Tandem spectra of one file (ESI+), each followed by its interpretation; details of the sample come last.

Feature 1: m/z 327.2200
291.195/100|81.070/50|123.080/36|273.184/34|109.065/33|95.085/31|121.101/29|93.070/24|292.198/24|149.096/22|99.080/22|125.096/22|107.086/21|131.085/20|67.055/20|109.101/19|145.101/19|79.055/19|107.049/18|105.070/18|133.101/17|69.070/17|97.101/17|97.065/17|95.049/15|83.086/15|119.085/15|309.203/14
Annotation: By mass alone: 107.086 C8H11+, 95.085 C7H11+, 93.070 C7H9+, 81.070 C6H9+, 67.055 C5H7+. RT = 191 s

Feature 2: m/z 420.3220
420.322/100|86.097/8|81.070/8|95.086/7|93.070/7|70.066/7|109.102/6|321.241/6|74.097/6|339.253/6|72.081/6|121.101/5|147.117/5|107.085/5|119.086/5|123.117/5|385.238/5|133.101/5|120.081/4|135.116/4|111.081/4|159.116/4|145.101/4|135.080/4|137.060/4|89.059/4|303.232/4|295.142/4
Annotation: By mass alone: 95.086 C7H11+, 93.070 C7H9+, 86.097 C5H12N+, 81.070 C6H9+, 70.066 C4H8N+. Candidate ion formulas, none certain: C24H42N3O3+, score 0.45. RT = 192 s

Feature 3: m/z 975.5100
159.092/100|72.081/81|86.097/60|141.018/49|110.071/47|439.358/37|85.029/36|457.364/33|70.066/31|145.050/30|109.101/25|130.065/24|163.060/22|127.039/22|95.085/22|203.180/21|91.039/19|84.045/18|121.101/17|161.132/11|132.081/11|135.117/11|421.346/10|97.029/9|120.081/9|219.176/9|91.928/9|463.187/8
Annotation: By mass alone: 159.092 C10H11N2+, 86.097 C5H12N+, 85.029 C4H5O2+, 72.081 C4H10N+, 70.066 C4H8N+. RT = 193 s

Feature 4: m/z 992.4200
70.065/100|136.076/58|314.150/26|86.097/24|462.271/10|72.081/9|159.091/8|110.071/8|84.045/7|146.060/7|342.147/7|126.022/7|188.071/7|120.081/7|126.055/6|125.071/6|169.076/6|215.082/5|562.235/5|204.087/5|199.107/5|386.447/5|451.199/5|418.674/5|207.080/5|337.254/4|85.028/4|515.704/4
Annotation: [M+H]+ of C50H57N9O13; probably Legumenin, CC(C)C1NC(=O)C2NC(=O)C(Cc3ccc(O)cc3)NC(=O)C3CCCN3C(=O)C3CC(Oc4ccc(cc4)CC(NC1=O)C(=O)NC(C(C)O)C(=O)NC(C(=O)O)Cc1cn2c2ccccc12)C(=O)N3 or a near isomer. Confidence 0.87. RT = 193 s.
Candidates for C50H57N9O13 [M+H]+, with the chance of each: Legumenin, CC(C)C1NC(=O)C2NC(=O)C(Cc3ccc(O)cc3)NC(=O)C3CCCN3C(=O)C3CC(Oc4ccc(cc4)CC(NC1=O)C(=O)NC(C(C)O)C(=O)NC(C(=O)O)Cc1cn2c2ccccc12)C(=O)N3 (37%); none of these (63%)

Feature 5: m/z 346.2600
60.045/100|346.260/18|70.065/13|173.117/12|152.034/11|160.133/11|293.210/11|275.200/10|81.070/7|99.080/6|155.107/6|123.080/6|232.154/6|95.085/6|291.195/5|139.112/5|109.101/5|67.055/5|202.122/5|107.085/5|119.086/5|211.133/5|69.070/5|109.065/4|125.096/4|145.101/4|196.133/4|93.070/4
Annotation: Tentative composition C18H36NO5+. This scan alone may not settle the call. Confidence 0.77. RT = 194 s

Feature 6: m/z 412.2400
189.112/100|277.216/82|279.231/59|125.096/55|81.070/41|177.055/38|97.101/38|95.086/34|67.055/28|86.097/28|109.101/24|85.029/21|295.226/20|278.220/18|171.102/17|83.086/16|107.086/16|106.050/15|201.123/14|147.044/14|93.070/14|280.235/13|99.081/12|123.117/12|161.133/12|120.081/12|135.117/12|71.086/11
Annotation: By mass alone: 97.101 C7H13+, 95.086 C7H11+, 86.097 C5H12N+, 81.070 C6H9+, 67.055 C5H7+. RT = 194 s

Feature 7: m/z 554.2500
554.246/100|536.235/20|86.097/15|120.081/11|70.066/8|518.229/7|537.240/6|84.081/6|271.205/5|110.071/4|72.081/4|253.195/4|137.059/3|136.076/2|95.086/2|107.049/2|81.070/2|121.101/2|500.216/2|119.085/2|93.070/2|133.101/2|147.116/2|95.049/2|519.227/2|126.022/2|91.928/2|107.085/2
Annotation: Neutral losses: 2 H2O to 518.229, 3 H2O to 500.216. By mass alone: 120.081 C8H10N+, 86.097 C5H12N+, 84.081 C5H10N+, 72.081 C4H10N+, 70.066 C4H8N+. RT = 195 s

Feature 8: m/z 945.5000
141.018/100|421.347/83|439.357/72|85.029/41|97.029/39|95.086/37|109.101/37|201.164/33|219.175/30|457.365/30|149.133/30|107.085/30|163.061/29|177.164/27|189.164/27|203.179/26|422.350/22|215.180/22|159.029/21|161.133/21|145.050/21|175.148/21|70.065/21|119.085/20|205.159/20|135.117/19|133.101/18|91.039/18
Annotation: By mass alone: 149.133 C11H17+, 109.101 C8H13+, 107.085 C8H11+, 95.086 C7H11+, 85.029 C4H5O2+. RT = 195 s

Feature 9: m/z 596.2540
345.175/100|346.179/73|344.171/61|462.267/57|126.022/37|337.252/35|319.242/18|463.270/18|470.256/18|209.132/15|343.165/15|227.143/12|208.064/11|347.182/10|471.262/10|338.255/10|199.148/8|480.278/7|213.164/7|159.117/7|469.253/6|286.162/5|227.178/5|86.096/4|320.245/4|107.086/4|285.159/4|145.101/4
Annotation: Tentatively 3-Sulfocholyltaurine, CC(CCC(=O)NCCS(=O)(=O)O)C1CCC2C3C(O)CC4CC(OS(=O)(=O)O)CCC4(C)C3CC(O)C12C or a related isomer (C26H45NO10S2, [M+H]+). Likely class: Steroids and steroid derivatives. Confidence 0.51. RT = 196 s.
Candidates for C26H45NO10S2 [M+H]+, with the chance of each: 3-Sulfocholyltaurine, CC(CCC(=O)NCCS(=O)(=O)O)C1CCC2C3C(O)CC4CC(OS(=O)(=O)O)CCC4(C)C3CC(O)C12C (14%); CC(CCC(=O)NCCS(=O)(=O)O)C1CCC2C3C(OS(=O)(=O)O)CC4CC(O)CCC4(C)C3CC(O)C12C (6%); CC(CCC(=O)NCCS(=O)(=O)O)C1CCC2C3C(OS(=O)(=O)O)C(O)C4CC(O)CCC4(C)C3CCC12C (3%); none of these (77%)

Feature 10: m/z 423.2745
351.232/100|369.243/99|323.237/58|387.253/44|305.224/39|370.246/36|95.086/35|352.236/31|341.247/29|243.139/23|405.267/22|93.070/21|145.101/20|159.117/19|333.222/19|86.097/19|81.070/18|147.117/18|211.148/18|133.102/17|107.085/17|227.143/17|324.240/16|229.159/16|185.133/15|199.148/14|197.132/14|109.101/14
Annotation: Neutral losses: H2O to 405.267, 2 H2O to 387.253, 3 H2O to 369.243. By mass alone: 159.117 C12H15+, 145.101 C11H13+, 95.086 C7H11+, 93.070 C7H9+, 86.097 C5H12N+. Candidate ion formulas, none certain: C25H35N4O2+, score 0.14. RT = 197 s

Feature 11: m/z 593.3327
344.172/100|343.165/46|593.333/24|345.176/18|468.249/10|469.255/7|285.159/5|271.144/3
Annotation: Likely formula C33H44N4O6 ([M+H]+, ion C33H45N4O6+). Likely class: Tetrapyrroles and derivatives. Confidence 0.74. RT = 197 s.
Candidates for C33H44N4O6 [M+H]+, with the chance of each: CCC1=C(C)C(Cc2[nH]c(C=C3N=C(CC4NC(=O)C(C)C4CC)C(C)=C3CCC(=O)O)c(CCC(=O)O)c2C)NC1=O (in silico) (16%); none of these (84%)

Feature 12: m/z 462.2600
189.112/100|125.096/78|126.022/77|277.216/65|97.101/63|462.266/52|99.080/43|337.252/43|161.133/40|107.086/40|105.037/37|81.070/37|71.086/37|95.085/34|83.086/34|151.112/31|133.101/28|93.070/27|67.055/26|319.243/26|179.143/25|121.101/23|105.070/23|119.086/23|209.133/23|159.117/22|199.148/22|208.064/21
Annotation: By mass alone: 161.133 C12H17+, 107.086 C8H11+, 97.101 C7H13+, 81.070 C6H9+, 71.086 C5H11+. Candidate ion formulas, none certain: C24H36N3O6+, score 0.15. RT = 197 s

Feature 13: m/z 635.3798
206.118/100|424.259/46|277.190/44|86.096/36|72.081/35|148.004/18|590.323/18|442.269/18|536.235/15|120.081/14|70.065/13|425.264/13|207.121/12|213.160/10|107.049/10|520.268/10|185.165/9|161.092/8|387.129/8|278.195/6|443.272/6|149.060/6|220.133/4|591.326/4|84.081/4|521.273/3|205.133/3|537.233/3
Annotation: Neutral losses: C2H7N to 590.323. By mass alone: 120.081 C8H10N+, 86.096 C5H12N+, 72.081 C4H10N+, 70.065 C4H8N+. RT = 198 s

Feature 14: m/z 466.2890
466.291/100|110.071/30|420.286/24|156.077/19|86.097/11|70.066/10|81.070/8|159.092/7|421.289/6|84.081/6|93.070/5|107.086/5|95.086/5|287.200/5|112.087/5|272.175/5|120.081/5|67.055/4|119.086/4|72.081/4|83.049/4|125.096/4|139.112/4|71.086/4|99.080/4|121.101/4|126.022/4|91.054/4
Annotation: Neutral losses: CH2O2 to 420.286. Tentative composition C24H40N3O6+. Confidence 0.64. RT = 198 s

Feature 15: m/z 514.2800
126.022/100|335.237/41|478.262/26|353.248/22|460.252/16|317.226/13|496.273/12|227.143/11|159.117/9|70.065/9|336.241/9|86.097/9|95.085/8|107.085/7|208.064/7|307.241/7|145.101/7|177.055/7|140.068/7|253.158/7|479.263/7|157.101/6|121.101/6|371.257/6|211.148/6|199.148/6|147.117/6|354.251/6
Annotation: Neutral losses: H2O to 496.273, 2 H2O to 478.262. [M+H]+ of C26H43NO7S; best candidate, uncertain: 7-oxo-taurodeoxycholate, CC(CCC(=O)NCCS(=O)(=O)O)C1CCC2C3C(=O)CC4CC(O)CCC4(C)C3CC(O)C12C. Likely class: Steroids and steroid derivatives. Confidence 0.52. RT = 199 s.
Candidates for C26H43NO7S [M+H]+, with the chance of each: 7-oxo-taurodeoxycholate, CC(CCC(=O)NCCS(=O)(=O)O)C1CCC2C3C(=O)CC4CC(O)CCC4(C)C3CC(O)C12C (52%); none of these (48%)

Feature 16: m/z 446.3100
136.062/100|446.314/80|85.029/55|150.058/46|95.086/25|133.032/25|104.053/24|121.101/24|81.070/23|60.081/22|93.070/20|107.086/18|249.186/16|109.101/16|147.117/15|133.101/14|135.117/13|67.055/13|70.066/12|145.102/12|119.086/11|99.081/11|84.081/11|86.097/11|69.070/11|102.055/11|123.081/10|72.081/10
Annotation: Tentative composition C23H44NO7+. Likely class: Fatty Acyls. This scan alone may not settle the call. Confidence 0.88. RT = 199 s

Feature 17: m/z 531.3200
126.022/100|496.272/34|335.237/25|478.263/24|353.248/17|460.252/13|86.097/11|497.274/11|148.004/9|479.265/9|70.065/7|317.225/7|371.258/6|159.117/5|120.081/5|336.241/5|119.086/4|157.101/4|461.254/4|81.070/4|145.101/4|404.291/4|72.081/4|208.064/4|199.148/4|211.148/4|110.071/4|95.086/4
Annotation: By mass alone: 159.117 C12H15+, 120.081 C8H10N+, 86.097 C5H12N+, 70.065 C4H8N+. Candidate ion formulas, none certain: C33H43N2O4+, score 0.12. RT = 200 s

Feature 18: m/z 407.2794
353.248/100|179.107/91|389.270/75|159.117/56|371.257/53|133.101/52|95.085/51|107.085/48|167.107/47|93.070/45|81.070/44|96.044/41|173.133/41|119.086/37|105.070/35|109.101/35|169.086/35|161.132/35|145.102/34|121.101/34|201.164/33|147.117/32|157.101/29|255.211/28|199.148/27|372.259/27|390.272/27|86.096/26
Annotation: Neutral losses: H2O to 389.270, 2 H2O to 371.257, 3 H2O to 353.248. By mass alone: 159.117 C12H15+, 133.101 C10H13+, 107.085 C8H11+, 95.085 C7H11+, 93.070 C7H9+. RT = 200 s

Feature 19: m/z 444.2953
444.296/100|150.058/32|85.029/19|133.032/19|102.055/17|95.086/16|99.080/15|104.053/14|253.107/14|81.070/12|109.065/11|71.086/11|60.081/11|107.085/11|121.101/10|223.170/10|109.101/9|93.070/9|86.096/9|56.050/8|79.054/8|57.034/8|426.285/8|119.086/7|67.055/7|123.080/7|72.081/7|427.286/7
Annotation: Neutral losses: H2O to 426.285. Likely formula C23H41NO7 ([M+H]+, ion C23H42NO7+). This scan alone may not settle the call. Confidence 0.72. RT = 200 s

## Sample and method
Sample origin: Mus musculus
Acquired on: Q Exactive
Preparation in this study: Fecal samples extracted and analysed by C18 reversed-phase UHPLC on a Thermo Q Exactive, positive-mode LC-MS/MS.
Strain: C57BL/6N
Latitude and longitude as deposited: 42.06 N, 87.67 W
Treatment: control (no sleep disruption)
Material: feces
Method: C18 RP UHPLC, Q Exactive, positive mode
Time: day 4 of sleep disruption
Medium: regular chow diet
Study: ONR MouseStudy
